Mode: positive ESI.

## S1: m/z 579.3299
- s, 40-100%: 579.327 [C28H52O10P+ precursor] / 449.191 [C20H34O9P+] / 262.995
- m, 10-40%: 523.266 [C24H44O10P+ loss of C4H8] / 505.258 [C24H42O9P+ loss of C4H10O] / 450.195 / 393.133 [C16H26O9P+] / 375.122 / 319.058 / 293.113 / 263.996 / 237.052 / 235.000 / 180.988 [C4H6O6P+] / 145.084 [C7H13O3+]
- w, 0-10%: 524.276 / 506.257 / 244.978
Which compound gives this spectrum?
Tentative composition C28H52O10P+. (p = 0.67). tR 319 s.

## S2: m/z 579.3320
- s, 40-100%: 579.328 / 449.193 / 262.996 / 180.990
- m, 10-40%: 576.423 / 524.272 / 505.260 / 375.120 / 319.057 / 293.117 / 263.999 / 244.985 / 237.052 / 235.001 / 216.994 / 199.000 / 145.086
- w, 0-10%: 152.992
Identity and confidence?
Tentative composition C28H52O10P+. Another ion of the same compound would help confirm this. tR 320 s.

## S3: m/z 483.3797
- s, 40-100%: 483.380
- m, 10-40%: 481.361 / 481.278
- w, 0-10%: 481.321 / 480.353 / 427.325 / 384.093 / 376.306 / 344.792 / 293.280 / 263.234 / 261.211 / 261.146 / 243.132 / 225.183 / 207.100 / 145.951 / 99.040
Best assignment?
Tentative composition C30H52NaO3+. This scan alone may not settle the call. tR 320 s.

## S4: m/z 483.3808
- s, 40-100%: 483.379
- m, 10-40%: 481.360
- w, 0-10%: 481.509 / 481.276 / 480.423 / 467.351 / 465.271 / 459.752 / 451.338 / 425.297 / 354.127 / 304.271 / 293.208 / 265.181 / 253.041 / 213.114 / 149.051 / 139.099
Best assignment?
Tentative composition C30H52NaO3+. This scan alone may not settle the call. tR 320 s.

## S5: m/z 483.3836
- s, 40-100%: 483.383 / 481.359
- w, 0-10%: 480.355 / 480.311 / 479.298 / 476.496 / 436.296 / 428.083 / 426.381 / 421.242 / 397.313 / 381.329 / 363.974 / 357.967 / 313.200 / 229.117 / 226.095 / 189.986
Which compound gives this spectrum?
Ion formula C30H52NaO3+; adduct and structure open. This scan alone may not settle the call. tR 331 s.

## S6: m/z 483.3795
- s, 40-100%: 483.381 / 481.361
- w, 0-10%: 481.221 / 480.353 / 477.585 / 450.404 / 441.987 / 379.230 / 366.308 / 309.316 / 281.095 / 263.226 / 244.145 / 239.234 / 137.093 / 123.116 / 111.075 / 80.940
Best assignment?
Ion formula C30H52NaO3+; adduct and structure open. This scan alone may not settle the call. tR 332 s.

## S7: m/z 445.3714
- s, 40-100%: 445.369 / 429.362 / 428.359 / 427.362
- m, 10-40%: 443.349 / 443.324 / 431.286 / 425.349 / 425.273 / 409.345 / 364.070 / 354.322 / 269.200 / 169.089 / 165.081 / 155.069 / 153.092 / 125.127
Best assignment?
Ion formula C29H49O3+; adduct and structure open. This scan alone may not settle the call. tR 336 s.

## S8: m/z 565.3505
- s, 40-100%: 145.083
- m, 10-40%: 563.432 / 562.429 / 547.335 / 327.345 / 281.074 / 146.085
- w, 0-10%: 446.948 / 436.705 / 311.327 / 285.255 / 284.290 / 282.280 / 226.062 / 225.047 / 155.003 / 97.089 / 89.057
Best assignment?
Losses from the precursor: H2O to 547.335. tR 338 s.

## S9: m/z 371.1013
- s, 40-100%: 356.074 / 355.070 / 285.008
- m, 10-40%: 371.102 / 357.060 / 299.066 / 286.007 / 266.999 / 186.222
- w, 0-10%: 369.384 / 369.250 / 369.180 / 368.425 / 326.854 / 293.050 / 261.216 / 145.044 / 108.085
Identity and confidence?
Reads as siloxane background ion. (p = 0.95). tR 344 s.

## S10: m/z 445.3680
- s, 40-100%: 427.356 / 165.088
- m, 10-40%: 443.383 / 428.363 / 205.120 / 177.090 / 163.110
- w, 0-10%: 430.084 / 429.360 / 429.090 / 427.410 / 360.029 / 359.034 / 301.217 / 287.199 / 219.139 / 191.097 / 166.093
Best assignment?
Tentative composition C29H49O3+. tR 345 s.

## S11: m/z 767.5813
- s, 40-100%: 357.277 [C24H37O2+]
- m, 10-40%: 713.545 [C48H73O4+ loss of 3 H2O] / 358.281
- w, 0-10%: 765.508 / 764.522 / 764.403 / 733.558 / 732.576 / 731.596 / 731.558 [C48H75O5+ loss of 2 H2O] / 455.307 / 375.309 [C21H43O5+] / 375.282 / 359.279 / 241.180 [C14H25O3+] / 226.168 / 221.155 / 101.091
Best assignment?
[M+H]+ of C48H78O7; a weak lead is CC(CCC(=O)OC1CCC2(C)C(C1)CC(O)C1C2CCC2(C)C(C(C)CCC(=O)O)CCC12)C1CCC2C3C(O)CC4CC(O)CCC4(C)C3CCC12C or something close to it. (p = 0.50). tR 349 s.
Chance of each structure for C48H78O7 [M+H]+: 0.16 CC(CCC(=O)OC1CCC2(C)C(C1)CC(O)C1C2CCC2(C)C(C(C)CCC(=O)O)CCC12)C1CCC2C3C(O)CC4CC(O)CCC4(C)C3CCC12C | 0.07 CC(CCC(=O)OC(=O)CCC(C)C1CCC2C3C(O)CC4CC(O)CCC4(C)C3CCC12C)C1CCC2C3C(O)CC4CC(O)CCC4(C)C3CCC12C | 0.03 CC(CCC(=O)OC1CCC2(C)C(CCC3C2CC(O)C2(C)C(C(C)CCC(=O)O)CCC32)C1)C1CCC2C3CCC4CC(O)CCC4(C)C3CC(O)C12C | 0.74 not listed

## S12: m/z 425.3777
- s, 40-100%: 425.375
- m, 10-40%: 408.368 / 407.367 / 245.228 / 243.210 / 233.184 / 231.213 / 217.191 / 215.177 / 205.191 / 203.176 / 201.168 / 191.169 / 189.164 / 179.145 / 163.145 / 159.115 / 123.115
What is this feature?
Tentative composition C30H49O+. tR 350 s.

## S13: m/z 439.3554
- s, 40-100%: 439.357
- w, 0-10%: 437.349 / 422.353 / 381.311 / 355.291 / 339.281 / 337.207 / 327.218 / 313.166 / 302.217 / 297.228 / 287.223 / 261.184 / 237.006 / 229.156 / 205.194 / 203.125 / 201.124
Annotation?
Tentative composition C30H47O2+. This scan alone may not settle the call. tR 351 s.

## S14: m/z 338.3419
- s, 40-100%: 338.343 [C22H44NO+ precursor]
- m, 10-40%: 321.315 [C22H41O+ loss of NH3] / 303.304 [C22H39+ loss of H2O + NH3]
- w, 0-10%: 322.323 / 304.306 / 282.273 / 226.216 [C14H28NO+] / 198.186 [C12H24NO+] / 170.154 [C10H20NO+] / 163.151 / 153.125 / 149.131 [C11H17+] / 142.119 / 111.113 / 97.095 / 97.062 / 85.097 / 83.081
What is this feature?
Tentatively the lipid FA 22:1 amide (C22H43NO, [M+H]+). (p = 0.70). tR 355 s.

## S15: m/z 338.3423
- s, 40-100%: 338.343 [C22H44NO+ precursor]
- m, 10-40%: 321.315 [C22H41O+ loss of NH3]
- w, 0-10%: 322.317 / 304.311 / 303.306 [C22H39+ loss of H2O + NH3] / 282.279 [C18H36NO+ loss of C4H8] / 226.218 / 212.202 [C13H26NO+] / 198.182 / 184.168 [C11H22NO+] / 170.152 [C10H20NO+] / 142.120 / 139.109 [C9H15O+] / 128.104 / 121.098 / 114.088 / 97.096 / 83.080
Which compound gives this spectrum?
Likely the lipid FA 22:1 amide (C22H43NO, [M+H]+). (p = 0.77). tR 355 s.

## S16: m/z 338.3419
- s, 40-100%: 338.342 [C22H44NO+ precursor]
- m, 10-40%: 321.315 [C22H41O+ loss of NH3]
- w, 0-10%: 322.318 / 304.309 / 303.301 [C22H39+ loss of H2O + NH3] / 240.231 [C15H30NO+ loss of C7H14] / 226.216 [C14H28NO+] / 212.198 [C13H26NO+] / 170.150 / 142.121 [C8H16NO+] / 139.110 [C9H15O+] / 128.105 [C7H14NO+] / 125.130 [C9H17+] / 121.097 / 114.086 / 97.095 / 85.098 / 83.081
Annotation?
Tentatively the lipid FA 22:1 amide (C22H43NO, [M+H]+). (p = 0.57). tR 356 s.

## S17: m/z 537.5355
- s, 40-100%: 537.536 [C34H69N2O2+ precursor] / 299.304 [C18H39N2O+] / 282.279 [C18H36NO+]
- m, 10-40%: 300.313 / 283.277 / 281.293 [C18H37N2+]
- w, 0-10%: 513.008 / 493.685 / 426.709 / 364.066 / 361.005 / 310.318 / 300.353 / 254.243 / 239.167 / 215.002 / 208.879 / 197.124
What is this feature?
[M+H]+ of C34H68N2O2; a weak lead is N-[2-(hexadecanoylamino)ethyl]hexadecanamide, CCCCCCCCCCCCCCCC(=O)NCCNC(=O)CCCCCCCCCCCCCCC or something close to it. This scan alone may not settle the call. (p = 0.62). tR 356 s.
Chance of each structure for C34H68N2O2 [M+H]+: 0.62 N-[2-(hexadecanoylamino)ethyl]hexadecanamide, CCCCCCCCCCCCCCCC(=O)NCCNC(=O)CCCCCCCCCCCCCCC | 0.38 not listed

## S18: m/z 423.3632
- s, 40-100%: 423.363 [C30H47O+ precursor] / 327.269 [C23H35O+ loss of C7H12]
- m, 10-40%: 339.268 [C24H35O+ loss of C6H12] / 328.271 / 219.172 [C15H23O+] / 217.192 [C16H25+] / 121.099
- w, 0-10%: 313.253 [C22H33O+] / 259.205 [C18H27O+] / 245.225 [C18H29+] / 205.158 [C14H21O+] / 203.181 / 193.166 / 191.180 [C14H23+] / 163.147 [C12H19+] / 149.127 / 137.131 [C10H17+] / 135.115 [C10H15+]
Best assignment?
C30H47O+; most likely C30H46O as [M+H]+. No structure assigned. (p = 0.81). tR 358 s.

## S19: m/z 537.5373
- s, 40-100%: 537.538 [C34H69N2O2+ precursor] / 299.304 [C18H39N2O+] / 282.281 [C18H36NO+]
- m, 10-40%: 300.308 / 283.291 / 281.297 [C18H37N2+]
- w, 0-10%: 519.520 / 489.799 / 465.301 / 415.811 / 309.332 / 254.250 / 145.084
Best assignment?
[M+H]+ of C34H68N2O2; a weak lead is N-[2-(hexadecanoylamino)ethyl]hexadecanamide, CCCCCCCCCCCCCCCC(=O)NCCNC(=O)CCCCCCCCCCCCCCC or something close to it. This scan alone may not settle the call. (p = 0.62). tR 358 s.
Chance of each structure for C34H68N2O2 [M+H]+: 0.62 N-[2-(hexadecanoylamino)ethyl]hexadecanamide, CCCCCCCCCCCCCCCC(=O)NCCNC(=O)CCCCCCCCCCCCCCC | 0.38 not listed

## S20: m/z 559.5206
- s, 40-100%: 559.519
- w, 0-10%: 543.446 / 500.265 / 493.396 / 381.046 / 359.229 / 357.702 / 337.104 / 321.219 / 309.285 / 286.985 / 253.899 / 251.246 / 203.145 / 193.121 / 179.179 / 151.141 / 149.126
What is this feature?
Tentative composition C34H68N2NaO2+. Another ion of the same compound would help confirm this. tR 358 s.

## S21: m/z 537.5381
- s, 40-100%: 537.536 [C34H69N2O2+ precursor] / 299.307 [C18H39N2O+] / 282.278 [C18H36NO+]
- m, 10-40%: 300.310 / 283.280 / 281.293 [C18H37N2+]
- w, 0-10%: 426.800 / 381.802 / 284.286
What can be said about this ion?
[M+H]+ of C34H68N2O2; a weak lead is N-[2-(hexadecanoylamino)ethyl]hexadecanamide, CCCCCCCCCCCCCCCC(=O)NCCNC(=O)CCCCCCCCCCCCCCC or something close to it. Likely class: Fatty Acyls. (p = 0.63). tR 359 s.
Chance of each structure for C34H68N2O2 [M+H]+: 0.63 N-[2-(hexadecanoylamino)ethyl]hexadecanamide, CCCCCCCCCCCCCCCC(=O)NCCNC(=O)CCCCCCCCCCCCCCC | 0.37 not listed

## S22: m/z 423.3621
- s, 40-100%: 423.363 [C30H47O+ precursor] / 327.270 [C23H35O+ loss of C7H12]
- m, 10-40%: 339.271 / 328.275 / 245.188 [C17H25O+] / 219.175 [C15H23O+] / 217.193 [C16H25+] / 205.194 [C15H25+] / 205.157 [C14H21O+] / 189.161 / 187.146 [C14H19+] / 175.147 [C13H19+] / 133.097 / 123.112 / 109.102 / 107.082
- w, 0-10%: 121.098 / 95.081
What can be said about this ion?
C30H47O+; most likely C30H46O as [M+H]+. No structure assigned. (p = 0.79). tR 360 s.

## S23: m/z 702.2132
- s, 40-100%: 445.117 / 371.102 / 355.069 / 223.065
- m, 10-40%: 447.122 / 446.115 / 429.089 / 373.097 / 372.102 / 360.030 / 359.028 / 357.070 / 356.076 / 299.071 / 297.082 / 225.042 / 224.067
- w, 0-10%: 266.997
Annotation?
Reads as siloxane background ion. (p = 0.95). tR 364 s.

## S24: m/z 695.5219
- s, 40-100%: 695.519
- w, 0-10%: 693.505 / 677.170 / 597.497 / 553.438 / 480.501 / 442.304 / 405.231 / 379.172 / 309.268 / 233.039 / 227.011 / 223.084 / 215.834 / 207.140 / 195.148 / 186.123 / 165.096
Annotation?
Ion formula C42H72NaO6+; adduct and structure open. Another ion of the same compound would help confirm this. tR 368 s.

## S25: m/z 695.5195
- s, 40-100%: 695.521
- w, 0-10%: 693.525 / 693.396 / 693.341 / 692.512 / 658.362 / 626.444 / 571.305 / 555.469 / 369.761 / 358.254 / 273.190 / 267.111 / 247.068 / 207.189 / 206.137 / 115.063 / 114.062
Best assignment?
Tentative composition C42H72NaO6+. Another ion of the same compound would help confirm this. tR 369 s.

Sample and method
Organism or sample type: Homo sapiens
Acquired on: maXis
Study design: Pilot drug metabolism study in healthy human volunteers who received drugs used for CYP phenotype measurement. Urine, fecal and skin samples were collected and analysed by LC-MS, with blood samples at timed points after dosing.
Material: feces
Clinical group: healthy
Data set: DrugMetabolism
Repository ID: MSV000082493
